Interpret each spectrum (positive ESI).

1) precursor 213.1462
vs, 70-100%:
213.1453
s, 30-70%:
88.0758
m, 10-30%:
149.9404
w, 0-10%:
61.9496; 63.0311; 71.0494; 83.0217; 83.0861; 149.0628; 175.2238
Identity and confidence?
Composition C10H22NaO3+; not identified further. This ion alone may not settle the call. Eluted at 3.9 min.

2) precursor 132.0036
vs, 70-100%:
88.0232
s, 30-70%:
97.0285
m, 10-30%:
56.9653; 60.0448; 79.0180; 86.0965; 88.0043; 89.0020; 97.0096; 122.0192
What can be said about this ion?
No formula scored well. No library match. Eluted at 4.0 min.

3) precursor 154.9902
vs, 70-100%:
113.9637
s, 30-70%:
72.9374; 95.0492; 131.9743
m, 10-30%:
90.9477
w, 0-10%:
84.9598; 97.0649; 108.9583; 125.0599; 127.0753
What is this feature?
Reads as inorganic or metal-containing ion. (p = 0.80). Eluted at 4.0 min.

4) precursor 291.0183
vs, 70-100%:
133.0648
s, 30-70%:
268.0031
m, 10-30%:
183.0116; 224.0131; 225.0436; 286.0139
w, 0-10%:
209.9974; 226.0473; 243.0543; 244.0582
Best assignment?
Likely iron adduct ion: FeC13H12N2ONa+. (p = 0.62). Eluted at 4.1 min.

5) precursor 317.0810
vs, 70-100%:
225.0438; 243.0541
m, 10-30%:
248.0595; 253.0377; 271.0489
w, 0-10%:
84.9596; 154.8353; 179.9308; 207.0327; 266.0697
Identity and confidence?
Reads as siloxane background ion. (p = 0.95). Eluted at 4.1 min.

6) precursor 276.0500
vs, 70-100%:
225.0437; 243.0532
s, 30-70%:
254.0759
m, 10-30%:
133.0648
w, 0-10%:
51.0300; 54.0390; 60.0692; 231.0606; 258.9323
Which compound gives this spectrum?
Reads as siloxane background ion. (p = 0.95). Eluted at 4.1 min.

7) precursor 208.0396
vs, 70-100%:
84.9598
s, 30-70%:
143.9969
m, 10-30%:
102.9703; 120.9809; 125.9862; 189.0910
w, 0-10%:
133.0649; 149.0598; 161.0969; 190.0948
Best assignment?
Likely calcium adduct ion: CaC7H10N3O2+. (p = 0.80). Eluted at 4.2 min.

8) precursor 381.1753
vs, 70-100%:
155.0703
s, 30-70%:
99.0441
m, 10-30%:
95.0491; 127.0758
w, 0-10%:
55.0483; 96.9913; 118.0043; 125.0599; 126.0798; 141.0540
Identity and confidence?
C16H29O10+; most likely C16H28O10 as [M+H]+. No structure assigned. (p = 0.87). Eluted at 4.2 min.
Peak assignments: 155.0703 C8H11O3+ | 141.0540 C7H9O3+ | 127.0758 C7H11O2+ | 125.0599 C7H9O2+ | 99.0441 C5H7O2+ | 96.9913 C4HO3+ | 95.0491 C6H7O+

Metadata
Organism: Homo sapiens
MS platform: Q Exactive
Study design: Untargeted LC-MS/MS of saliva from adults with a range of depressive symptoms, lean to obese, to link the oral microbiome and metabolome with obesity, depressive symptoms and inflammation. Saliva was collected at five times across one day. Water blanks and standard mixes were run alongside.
Time: 10:00 h
Extract: 80% methanol
Material: saliva
Data set: SEED - Saliva Dataset
